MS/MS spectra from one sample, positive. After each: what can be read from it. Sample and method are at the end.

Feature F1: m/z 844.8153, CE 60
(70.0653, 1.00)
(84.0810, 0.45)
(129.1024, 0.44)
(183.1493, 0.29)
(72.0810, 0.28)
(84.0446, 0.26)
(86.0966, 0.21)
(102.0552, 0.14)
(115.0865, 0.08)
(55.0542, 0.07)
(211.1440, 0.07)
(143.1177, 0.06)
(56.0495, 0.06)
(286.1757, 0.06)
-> Fragments with one fitting formula: 143.1177 C7H15N2O+, 129.1024 C6H13N2O+, 115.0865 C5H11N2O+, 102.0552 C4H8NO2+, 86.0966 C5H12N+, 84.0810 C5H10N+, 84.0446 C4H6NO+, 72.0810 C4H10N+, 70.0653 C4H8N+, 56.0495 C3H6N+, 55.0542 C4H7+.

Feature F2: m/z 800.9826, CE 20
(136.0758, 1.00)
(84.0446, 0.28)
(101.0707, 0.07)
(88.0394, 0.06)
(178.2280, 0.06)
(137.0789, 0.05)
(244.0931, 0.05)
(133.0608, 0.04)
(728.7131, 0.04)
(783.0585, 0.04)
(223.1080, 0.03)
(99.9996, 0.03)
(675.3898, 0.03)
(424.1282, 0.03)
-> Fragments with one fitting formula: 136.0758 C8H10NO+, 101.0707 C4H9N2O+, 88.0394 C3H6NO2+, 84.0446 C4H6NO+.

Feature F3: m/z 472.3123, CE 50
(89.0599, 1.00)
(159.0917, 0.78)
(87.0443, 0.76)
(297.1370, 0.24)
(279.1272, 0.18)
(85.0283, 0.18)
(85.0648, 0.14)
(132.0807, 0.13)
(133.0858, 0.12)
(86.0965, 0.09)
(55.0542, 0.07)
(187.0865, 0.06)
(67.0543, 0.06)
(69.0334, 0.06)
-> Fragments with one fitting formula: 159.0917 C10H11N2+, 133.0858 C6H13O3+, 132.0807 C9H10N+, 89.0599 C4H9O2+, 87.0443 C4H7O2+, 86.0965 C5H12N+, 85.0648 C5H9O+, 85.0283 C4H5O2+, 69.0334 C4H5O+, 67.0543 C5H7+, 55.0542 C4H7+.

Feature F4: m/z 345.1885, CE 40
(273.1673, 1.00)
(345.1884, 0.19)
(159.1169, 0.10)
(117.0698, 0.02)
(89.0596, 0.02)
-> Ion C15H30NaO7+, likely [M+Na]+ of C15H30O7; structure open.
Peak formulas, by exact mass: 159.1169 = C12H15+; 273.1673 = C12H26NaO5+ (C3H4O2 lost); 345.1884 = C15H30NaO7+ precursor
Possible structures for C15H30O7 [M+Na]+ (probability): CCCCOCCOCCOCCOCCOCCC(=O)O, p=0.48; CC(O)COC(C)COC(C)COC(C)COCCC(=O)O, p=0.08; something else, p=0.44

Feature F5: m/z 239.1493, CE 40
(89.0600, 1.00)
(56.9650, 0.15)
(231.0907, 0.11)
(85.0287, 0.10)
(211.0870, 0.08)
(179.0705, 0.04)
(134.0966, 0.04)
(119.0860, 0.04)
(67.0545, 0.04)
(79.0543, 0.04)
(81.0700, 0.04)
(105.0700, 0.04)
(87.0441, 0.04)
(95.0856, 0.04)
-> Tentatively pentaethylene glycol, OCCOCCOCCOCCOCCO or a related isomer (C10H22O6, [M+H]+). Class: Organooxygen compounds.
Peak formulas, by exact mass: 85.0287 = C4H5O2+; 89.0600 = C4H9O2+
Possible structures for C10H22O6 [M+H]+ (probability): pentaethylene glycol, OCCOCCOCCOCCOCCO, p=0.43; something else, p=0.57

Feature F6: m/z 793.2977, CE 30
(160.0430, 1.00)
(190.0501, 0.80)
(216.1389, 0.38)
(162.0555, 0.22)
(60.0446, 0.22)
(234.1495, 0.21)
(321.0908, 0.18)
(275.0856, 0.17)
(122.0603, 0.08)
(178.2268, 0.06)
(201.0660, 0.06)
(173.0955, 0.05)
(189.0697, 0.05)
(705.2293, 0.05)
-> Fragments with one fitting formula: 122.0603 C7H8NO+, 60.0446 C2H6NO+.

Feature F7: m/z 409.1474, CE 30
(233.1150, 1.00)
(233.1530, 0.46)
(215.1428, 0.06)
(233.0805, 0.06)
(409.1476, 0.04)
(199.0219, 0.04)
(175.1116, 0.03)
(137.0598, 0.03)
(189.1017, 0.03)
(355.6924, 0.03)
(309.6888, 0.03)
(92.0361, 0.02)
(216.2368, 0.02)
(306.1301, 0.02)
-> Ion C18H26NaO9+, likely [M+Na]+ of C18H26O9; structure open.
Peak formulas, by exact mass: 215.1428 = C15H19O+; 233.0805 = C13H13O4+; 233.1150 = C12H18NaO3+; 233.1530 = C15H21O2+; 409.1476 = C18H26NaO9+ precursor

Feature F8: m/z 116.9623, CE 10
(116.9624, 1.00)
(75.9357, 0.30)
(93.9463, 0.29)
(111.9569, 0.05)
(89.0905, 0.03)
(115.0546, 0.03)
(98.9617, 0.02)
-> Likely inorganic or metal-containing ion.

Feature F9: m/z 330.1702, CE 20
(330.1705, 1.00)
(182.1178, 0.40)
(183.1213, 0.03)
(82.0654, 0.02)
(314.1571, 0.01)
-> [M+H]+ of C19H23NO4; best candidate, uncertain: Methylecgonine cinnamate, COC(=O)C1C(OC(=O)C=Cc2ccccc2)CC2CCC1N2C.
Peak formulas, by exact mass: 182.1178 = C10H16NO2+; 330.1705 = C19H24NO4+ precursor
Possible structures for C19H23NO4 [M+H]+ (probability): Methylecgonine cinnamate, COC(=O)C1C(OC(=O)C=Cc2ccccc2)CC2CCC1N2C, p=0.69; something else, p=0.31

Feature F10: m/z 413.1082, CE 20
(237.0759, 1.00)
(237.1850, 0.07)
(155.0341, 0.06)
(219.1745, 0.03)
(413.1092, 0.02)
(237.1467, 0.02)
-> Tentative composition C18H21O11+. A better scan would help confirm this.
Peak formulas, by exact mass: 155.0341 = C7H7O4+; 237.0759 = C12H13O5+; 413.1092 = C18H21O11+ precursor

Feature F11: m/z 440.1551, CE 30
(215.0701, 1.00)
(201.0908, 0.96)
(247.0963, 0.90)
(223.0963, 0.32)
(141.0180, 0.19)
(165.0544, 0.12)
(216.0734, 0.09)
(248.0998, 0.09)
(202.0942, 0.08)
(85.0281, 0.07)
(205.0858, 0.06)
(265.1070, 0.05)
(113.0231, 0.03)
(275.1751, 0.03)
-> Ion C20H26NO10+, likely [M+NH4]+ of C20H22O10; structure open.
Peak formulas, by exact mass: 85.0281 = C4H5O2+; 141.0180 = C6H5O4+; 165.0544 = C9H9O3+; 201.0908 = C13H13O2+; 205.0858 = C12H13O3+; 215.0701 = C13H11O3+; 223.0963 = C12H15O4+; 247.0963 = C14H15O4+; 265.1070 = C14H17O5+

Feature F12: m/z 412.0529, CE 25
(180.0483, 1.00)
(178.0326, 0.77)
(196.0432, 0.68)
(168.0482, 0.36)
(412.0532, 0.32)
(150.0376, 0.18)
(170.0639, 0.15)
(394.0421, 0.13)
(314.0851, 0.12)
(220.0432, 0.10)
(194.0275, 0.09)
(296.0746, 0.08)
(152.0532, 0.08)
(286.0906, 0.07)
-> Neutral losses: H2O to 394.0421. Candidate ion formulas, none certain: C17H18NO7S2+, score 0.09; C11H19NNaO12S+, score 0.09.

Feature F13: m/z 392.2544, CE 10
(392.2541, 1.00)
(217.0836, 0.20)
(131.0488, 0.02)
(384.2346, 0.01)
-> Tentative composition C21H34N3O4+. A better scan would help confirm this.

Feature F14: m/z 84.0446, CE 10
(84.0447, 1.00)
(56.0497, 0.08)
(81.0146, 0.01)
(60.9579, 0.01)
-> Ion C4H6NO+, likely [M+H]+ of C4H5NO; structure open.
Peak formulas, by exact mass: 56.0497 = C3H6N+ (CO lost); 84.0447 = C4H6NO+ precursor

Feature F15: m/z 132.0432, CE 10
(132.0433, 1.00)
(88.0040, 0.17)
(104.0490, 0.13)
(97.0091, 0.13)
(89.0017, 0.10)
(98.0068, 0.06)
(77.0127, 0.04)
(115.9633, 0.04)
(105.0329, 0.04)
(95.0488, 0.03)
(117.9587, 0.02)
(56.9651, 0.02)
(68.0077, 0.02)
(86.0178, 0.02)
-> Neutral losses: HCN to 105.0329, CO to 104.0490.

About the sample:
Species named by the depositors: Homo sapiens
Project: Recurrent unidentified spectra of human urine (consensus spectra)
